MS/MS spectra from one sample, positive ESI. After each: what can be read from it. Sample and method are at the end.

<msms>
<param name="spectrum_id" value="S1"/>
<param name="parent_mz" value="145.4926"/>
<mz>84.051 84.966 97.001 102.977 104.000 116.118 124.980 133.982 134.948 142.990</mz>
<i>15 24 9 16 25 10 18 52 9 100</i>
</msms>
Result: No confident match or formula. Observed at 30 s.

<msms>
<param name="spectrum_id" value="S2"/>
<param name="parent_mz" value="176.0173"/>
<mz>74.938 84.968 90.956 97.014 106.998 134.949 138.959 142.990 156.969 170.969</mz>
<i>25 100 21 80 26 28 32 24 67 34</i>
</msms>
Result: Unassigned. Observed at 39 s.

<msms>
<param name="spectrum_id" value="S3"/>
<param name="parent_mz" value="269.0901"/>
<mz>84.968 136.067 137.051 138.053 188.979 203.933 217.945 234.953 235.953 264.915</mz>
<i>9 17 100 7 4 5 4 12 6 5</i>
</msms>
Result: Ion formula probably C10H13N4O5+. This scan alone may not settle the call. Much of the strong signal is not assigned to this ion. Observed at 39 s.

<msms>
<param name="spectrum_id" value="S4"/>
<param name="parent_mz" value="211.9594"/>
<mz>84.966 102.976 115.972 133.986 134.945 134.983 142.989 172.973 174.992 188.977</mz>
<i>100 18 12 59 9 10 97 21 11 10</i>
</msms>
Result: Likely inorganic or metal-containing ion. Confidence 0.80. Observed at 40 s.

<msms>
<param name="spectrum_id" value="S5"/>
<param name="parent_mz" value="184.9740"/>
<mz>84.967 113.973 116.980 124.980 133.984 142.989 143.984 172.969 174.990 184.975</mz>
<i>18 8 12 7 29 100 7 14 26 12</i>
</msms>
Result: Likely inorganic or metal-containing ion. Confidence 0.80. Observed at 43 s.

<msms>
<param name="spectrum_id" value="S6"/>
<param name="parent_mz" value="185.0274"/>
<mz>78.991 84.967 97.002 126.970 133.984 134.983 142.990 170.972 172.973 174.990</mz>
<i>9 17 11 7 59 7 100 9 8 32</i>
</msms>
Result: Likely inorganic or metal-containing ion. Confidence 0.80. Observed at 45 s.

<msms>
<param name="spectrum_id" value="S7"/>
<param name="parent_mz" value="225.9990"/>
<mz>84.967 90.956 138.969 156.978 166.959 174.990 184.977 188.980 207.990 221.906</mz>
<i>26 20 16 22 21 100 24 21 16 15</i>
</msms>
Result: Mass differences fit H2O to 207.990. Formula candidates: C9H8NO2S2+ 0.22. Observed at 48 s.

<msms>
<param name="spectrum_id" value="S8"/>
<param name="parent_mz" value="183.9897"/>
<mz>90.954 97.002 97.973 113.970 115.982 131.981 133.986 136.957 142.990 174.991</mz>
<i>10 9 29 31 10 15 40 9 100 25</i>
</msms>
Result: Likely inorganic or metal-containing ion. Confidence 0.80. Observed at 51 s.

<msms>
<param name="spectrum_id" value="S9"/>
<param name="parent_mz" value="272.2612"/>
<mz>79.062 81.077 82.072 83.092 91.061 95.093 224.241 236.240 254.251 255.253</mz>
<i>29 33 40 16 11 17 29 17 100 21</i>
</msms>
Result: Mass differences fit H2O to 254.251, 2 H2O to 236.240. Observed at 158 s.

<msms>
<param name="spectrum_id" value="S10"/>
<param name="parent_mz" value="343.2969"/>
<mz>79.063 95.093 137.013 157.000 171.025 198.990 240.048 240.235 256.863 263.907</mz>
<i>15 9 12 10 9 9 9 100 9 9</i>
<assignment>"" "" "" "" "" "" "" "C15H30NO+ (C4H9NO2 lost)" "" ""</assignment>
</msms>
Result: Ion formula probably C19H39N2O3+. Confidence 0.78. Observed at 158 s.

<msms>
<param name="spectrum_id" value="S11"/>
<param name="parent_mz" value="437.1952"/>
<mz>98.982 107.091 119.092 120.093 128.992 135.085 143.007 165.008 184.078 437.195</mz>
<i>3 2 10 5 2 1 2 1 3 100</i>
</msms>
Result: Ion formula probably C24H30NaO6+. This ion alone may not settle the call. Observed at 170 s.

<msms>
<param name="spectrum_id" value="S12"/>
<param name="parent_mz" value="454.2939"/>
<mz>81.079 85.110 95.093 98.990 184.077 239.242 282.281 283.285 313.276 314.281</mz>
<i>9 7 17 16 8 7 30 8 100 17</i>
<assignment>"" "" "" "" "C12H10NO+" "" "C18H36NO+ (C3H9O6P lost)" "" "C19H37O3+ (C2H8NO4P lost)" ""</assignment>
</msms>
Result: Ion formula C21H45NO7P+; adduct and structure open. Class: Glycerophospholipids. This scan alone may not settle the call. Confidence 0.96. Observed at 179 s.

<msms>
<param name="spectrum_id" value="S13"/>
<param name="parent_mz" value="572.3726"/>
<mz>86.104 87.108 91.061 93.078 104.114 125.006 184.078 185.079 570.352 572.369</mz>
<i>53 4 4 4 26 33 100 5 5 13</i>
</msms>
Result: Likely formula C30H54NO7P ([M+H]+, ion C30H55NO7P+). Observed at 190 s.

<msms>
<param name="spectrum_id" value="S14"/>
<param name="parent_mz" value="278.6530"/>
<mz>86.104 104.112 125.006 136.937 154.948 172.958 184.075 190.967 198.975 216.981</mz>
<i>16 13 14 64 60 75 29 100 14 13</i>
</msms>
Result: Likely inorganic or metal-containing ion. Confidence 0.80. Observed at 192 s.

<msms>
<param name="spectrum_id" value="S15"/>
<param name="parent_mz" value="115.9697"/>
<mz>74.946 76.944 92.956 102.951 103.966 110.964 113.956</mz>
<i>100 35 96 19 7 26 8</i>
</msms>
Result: Likely inorganic or metal-containing ion. Confidence 0.80. Observed at 205 s.

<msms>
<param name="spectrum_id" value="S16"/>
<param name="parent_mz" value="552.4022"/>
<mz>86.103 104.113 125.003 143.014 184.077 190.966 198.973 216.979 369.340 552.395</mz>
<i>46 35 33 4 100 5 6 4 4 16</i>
<assignment>"" "" "" "" "C12H10NO+" "" "" "" "" ""</assignment>
</msms>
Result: Probably PC O-20:0, C28H58NO7P, as [M+H]+. Confidence 0.77. Observed at 215 s.

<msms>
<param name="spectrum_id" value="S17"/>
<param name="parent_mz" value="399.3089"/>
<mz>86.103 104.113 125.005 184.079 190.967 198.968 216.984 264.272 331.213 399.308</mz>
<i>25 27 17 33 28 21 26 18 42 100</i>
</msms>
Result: Unknown. Observed at 218 s.

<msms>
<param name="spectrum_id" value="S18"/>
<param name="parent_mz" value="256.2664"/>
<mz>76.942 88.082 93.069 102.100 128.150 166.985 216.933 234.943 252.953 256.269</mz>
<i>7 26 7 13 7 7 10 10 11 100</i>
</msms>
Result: No confident match or formula. Observed at 222 s.

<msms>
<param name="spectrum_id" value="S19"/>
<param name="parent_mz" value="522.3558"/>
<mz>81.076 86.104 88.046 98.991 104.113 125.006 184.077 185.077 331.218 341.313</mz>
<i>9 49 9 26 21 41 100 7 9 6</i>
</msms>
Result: Ion formula C26H53NO7P+; adduct and structure open. Much of the strong signal is not assigned to this ion. Observed at 226 s.

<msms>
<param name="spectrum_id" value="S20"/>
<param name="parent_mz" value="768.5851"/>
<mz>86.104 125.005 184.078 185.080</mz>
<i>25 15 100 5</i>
<assignment>"" "" "C12H10NO+" ""</assignment>
</msms>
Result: Ion formula C44H83NO7P+; adduct and structure open. Class: Glycerophospholipids. Confidence 0.96. Observed at 244 s.

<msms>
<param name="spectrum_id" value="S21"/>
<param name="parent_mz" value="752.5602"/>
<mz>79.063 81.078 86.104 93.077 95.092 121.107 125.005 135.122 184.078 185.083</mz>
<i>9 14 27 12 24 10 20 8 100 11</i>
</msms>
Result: Ion formula probably C43H79NO7P+. Observed at 249 s.

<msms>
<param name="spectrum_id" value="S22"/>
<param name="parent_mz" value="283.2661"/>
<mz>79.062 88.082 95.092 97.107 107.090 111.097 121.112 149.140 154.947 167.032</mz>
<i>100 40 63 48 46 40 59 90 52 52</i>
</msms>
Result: No confident match or formula. Observed at 253 s.

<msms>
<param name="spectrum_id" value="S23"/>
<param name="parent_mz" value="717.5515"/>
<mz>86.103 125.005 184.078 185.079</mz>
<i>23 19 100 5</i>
<assignment>"" "" "C12H10NO+" ""</assignment>
</msms>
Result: Ion formula probably C39H78N2O7P+. Observed at 271 s.

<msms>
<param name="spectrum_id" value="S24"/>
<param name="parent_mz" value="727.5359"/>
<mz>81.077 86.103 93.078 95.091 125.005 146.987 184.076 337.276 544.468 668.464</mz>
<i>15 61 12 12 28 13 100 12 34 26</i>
<assignment>"" "" "" "" "" "" "C12H10NO+" "" "" "C35H68NNaO7P+ (C3H9N lost)"</assignment>
</msms>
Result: Ion formula probably C38H77N2NaO7P+. Confidence 0.53. Observed at 275 s.

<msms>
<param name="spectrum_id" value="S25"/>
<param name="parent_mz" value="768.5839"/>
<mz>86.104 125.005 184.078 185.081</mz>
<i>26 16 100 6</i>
<assignment>"" "" "C12H10NO+" ""</assignment>
</msms>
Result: Ion formula C44H83NO7P+; adduct and structure open. Confidence 0.96. Observed at 279 s.

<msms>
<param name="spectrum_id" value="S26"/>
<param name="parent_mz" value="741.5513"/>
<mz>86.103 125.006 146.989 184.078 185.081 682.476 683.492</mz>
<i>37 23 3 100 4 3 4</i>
<assignment>"" "" "" "C12H10NO+" "" "" ""</assignment>
</msms>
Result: Ion formula probably C39H79N2NaO7P+. Confidence 0.58. Observed at 289 s.

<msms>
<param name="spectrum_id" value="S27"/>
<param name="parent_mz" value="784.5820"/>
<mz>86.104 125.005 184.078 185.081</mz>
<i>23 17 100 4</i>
<assignment>"" "" "C12H10NO+" ""</assignment>
</msms>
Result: Likely formula C44H82NO8P ([M+H]+, ion C44H83NO8P+). Confidence 0.95. Observed at 294 s.

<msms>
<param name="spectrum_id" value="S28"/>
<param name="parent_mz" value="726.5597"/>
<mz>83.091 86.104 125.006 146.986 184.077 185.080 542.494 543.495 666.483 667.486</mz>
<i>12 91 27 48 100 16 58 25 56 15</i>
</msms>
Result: A weak lead: SM 36:4;O2, C41H77N2O6P, [M+H]+. What was isolated is the M+1 isotope of that ion. Confidence 0.66. Observed at 299 s.

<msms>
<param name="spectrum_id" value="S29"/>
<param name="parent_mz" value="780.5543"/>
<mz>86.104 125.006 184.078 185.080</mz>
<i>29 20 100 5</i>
<assignment>"" "" "C12H10NO+" ""</assignment>
</msms>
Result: Ion formula probably C42H80NNaO8P+. This ion alone may not settle the call. Confidence 0.88. Observed at 309 s.

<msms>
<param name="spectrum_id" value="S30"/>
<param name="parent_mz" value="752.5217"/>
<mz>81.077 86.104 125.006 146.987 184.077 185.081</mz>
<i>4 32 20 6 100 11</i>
<assignment>"" "" "" "" "C12H10NO+" ""</assignment>
</msms>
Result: Probably PC 34:5, C42H74NO8P, as [M+H]+. This scan alone may not settle the call. Confidence 0.74. Observed at 309 s.

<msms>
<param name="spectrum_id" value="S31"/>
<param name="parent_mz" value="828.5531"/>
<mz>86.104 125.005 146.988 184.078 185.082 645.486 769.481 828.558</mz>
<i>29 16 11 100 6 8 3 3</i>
<assignment>"" "" "" "C12H10NO+" "" "" "" "C48H79NO8P+ (precursor)"</assignment>
</msms>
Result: Probably PC 40:9, C48H78NO8P, as [M+H]+. Confidence 0.76. Observed at 324 s.

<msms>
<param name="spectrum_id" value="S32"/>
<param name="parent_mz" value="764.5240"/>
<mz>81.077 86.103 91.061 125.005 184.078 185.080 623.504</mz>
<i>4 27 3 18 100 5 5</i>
<assignment>"" "" "" "" "C12H10NO+" "" ""</assignment>
</msms>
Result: Likely formula C43H74NO8P ([M+H]+, ion C43H75NO8P+). This scan alone may not settle the call. Confidence 0.84. Observed at 326 s.

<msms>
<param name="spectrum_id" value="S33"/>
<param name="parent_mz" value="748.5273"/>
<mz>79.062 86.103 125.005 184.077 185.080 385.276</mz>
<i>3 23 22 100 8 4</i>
<assignment>"" "" "" "C12H10NO+" "" ""</assignment>
</msms>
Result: Ion formula probably C43H75NO7P+. Class: Glycerophospholipids. This scan alone may not settle the call. Confidence 0.85. Observed at 340 s.

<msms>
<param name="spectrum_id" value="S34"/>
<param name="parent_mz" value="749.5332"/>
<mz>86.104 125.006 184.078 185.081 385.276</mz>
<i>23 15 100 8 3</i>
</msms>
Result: Ion formula probably C43H75NO7P+. What was isolated is the M+1 isotope of that ion. Confidence 0.61. Observed at 343 s.

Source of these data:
Organism or sample type: Mus musculus
Instrument: impact
Time: 8 weeks post-infection
Treatment: Leishmania major infection
Extract: organic (dichloromethane:methanol 3:1)
Material: ear tissue, lesion-adjacent edge or matched edge
Project: Leishmania major ear infection Apr 2017
Tags: cutaneous leishmaniasis, ear
Accession: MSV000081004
